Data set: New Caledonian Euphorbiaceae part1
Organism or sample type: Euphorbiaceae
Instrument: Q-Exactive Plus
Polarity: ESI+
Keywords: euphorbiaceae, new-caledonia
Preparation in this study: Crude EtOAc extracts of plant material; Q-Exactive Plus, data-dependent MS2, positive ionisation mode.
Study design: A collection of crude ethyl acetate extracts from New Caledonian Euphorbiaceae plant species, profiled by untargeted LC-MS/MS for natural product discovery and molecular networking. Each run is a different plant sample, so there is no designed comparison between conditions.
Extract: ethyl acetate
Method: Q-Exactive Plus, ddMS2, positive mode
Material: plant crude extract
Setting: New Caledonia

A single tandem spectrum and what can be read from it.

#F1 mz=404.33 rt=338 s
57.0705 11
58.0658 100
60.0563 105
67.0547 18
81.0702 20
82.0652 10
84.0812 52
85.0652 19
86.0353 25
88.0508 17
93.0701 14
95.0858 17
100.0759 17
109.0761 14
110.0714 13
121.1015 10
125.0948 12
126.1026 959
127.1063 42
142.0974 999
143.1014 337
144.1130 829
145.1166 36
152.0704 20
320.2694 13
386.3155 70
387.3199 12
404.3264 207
Small ions: 144.1130 C6H14N3O+, 142.0974 C6H12N3O+, 84.0812 C5H10N+, 58.0658 C3H8N+.
